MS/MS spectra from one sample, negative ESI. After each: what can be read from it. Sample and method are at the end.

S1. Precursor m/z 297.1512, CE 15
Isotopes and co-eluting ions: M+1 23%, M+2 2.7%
strong (over 30%): 119.0493 [C8H7O- (C8H18O2S lost)] / 183.0112 [C8H7O3S- (C8H18 lost)] / 197.0283 [C9H9O3S- (C7H16 lost)] / 297.1528 [precursor]. medium (5 to 30%): 133.0677 / 184.0141 / 195.0116 / 198.0278 / 199.0339 / 209.1945 / 279.2324. weak (up to 5%): 100.9362 / 143.8954 / 198.0382 / 211.0422 [C10H11O3S- (C6H14 lost)] / 214.0077 / 225.0585 [C11H13O3S- (C5H12 lost)] / 238.8333.
-> Likely formula C16H26O3S ([M-H]-, ion C16H25O3S-). Likely class: Benzene and substituted derivatives. RT = 571 s.
Ranked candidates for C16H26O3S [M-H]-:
0.06 4-decan-5-ylbenzenesulfonic acid, CCCCCC(CCCC)c1ccc(S(=O)(=O)O)cc1
0.05 C10-LAS, CCCCCCC(CCC)c1ccc(S(=O)(=O)O)cc1
0.89 other

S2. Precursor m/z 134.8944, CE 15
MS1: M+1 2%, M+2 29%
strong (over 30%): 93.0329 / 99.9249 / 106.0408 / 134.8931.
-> Likely inorganic or metal-containing ion. A better scan would help confirm this. RT = 732 s

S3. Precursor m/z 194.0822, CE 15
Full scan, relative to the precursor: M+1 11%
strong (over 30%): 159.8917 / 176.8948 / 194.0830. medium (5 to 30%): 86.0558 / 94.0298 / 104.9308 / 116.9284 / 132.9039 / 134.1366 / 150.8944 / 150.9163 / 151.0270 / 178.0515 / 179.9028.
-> The ion is C10H12NO3-. A better scan would help confirm this. Much of the strong signal is not assigned to this ion. RT = 479 s

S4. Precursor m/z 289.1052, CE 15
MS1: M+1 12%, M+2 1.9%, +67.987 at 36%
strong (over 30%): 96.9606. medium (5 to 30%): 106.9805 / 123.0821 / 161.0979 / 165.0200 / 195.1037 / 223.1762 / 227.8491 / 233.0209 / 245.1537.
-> The ion is C14H18NaO5-. This ion alone may not settle the call. Much of the strong signal is not assigned to this ion. RT = 467 s

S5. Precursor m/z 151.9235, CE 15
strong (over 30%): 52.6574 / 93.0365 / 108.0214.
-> Likely inorganic or metal-containing ion. A better scan would help confirm this. RT = 840 s

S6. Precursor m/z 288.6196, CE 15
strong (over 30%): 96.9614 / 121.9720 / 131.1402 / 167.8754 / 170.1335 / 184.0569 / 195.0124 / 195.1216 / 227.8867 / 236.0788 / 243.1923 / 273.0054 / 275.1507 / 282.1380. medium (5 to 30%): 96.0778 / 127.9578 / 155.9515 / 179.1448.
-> Likely multiply charged ion. This ion alone may not settle the call. RT = 485 s

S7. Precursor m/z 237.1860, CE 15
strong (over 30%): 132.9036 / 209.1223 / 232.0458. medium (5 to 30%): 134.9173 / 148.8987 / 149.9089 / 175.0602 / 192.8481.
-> Best ion formula, uncertain: C15H25O2-. Much of the strong signal is not assigned to this ion. The spectrum may be mixed. RT = 476 s

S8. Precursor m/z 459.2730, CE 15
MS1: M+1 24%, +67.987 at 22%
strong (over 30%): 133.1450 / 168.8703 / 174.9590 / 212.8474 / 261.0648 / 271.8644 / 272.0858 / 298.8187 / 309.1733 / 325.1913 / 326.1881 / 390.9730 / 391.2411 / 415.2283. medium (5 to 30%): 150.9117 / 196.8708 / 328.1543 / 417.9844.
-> The ion is C25H40NaO6-. This ion alone may not settle the call. Much of the strong signal is not assigned to this ion. RT = 495 s

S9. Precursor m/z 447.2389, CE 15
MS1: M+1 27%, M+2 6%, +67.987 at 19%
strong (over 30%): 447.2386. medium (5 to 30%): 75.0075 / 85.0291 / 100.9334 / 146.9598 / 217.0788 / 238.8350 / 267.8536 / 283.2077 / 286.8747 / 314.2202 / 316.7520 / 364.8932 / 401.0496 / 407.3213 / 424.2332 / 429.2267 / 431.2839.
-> Best ion formula, uncertain: C25H35O7-. A better scan would help confirm this. RT = 490 s

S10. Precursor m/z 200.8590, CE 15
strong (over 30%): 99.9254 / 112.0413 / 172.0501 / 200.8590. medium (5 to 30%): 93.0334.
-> Likely inorganic or metal-containing ion. A better scan would help confirm this. RT = 600 s

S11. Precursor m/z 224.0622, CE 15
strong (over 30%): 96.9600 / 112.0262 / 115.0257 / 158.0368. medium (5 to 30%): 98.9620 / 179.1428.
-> Likely inorganic or metal-containing ion. A better scan would help confirm this. The spectrum may be mixed. RT = 483 s

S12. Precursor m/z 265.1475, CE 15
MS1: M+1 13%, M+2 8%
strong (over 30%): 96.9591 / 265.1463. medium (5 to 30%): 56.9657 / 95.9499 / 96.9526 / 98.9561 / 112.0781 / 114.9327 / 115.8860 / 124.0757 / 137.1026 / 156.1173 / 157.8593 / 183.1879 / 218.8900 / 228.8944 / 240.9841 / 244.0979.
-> Best ion formula, uncertain: C12H25O4S-. A better scan would help confirm this. Much of the strong signal is not assigned to this ion. RT = 541 s

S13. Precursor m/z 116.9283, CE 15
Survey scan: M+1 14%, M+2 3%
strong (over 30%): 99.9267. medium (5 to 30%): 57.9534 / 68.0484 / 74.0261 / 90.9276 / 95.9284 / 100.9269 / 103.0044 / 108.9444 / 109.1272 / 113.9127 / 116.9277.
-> No annotation. RT = 544 s

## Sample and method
Acquired on: Waters SYNAPT G2-S
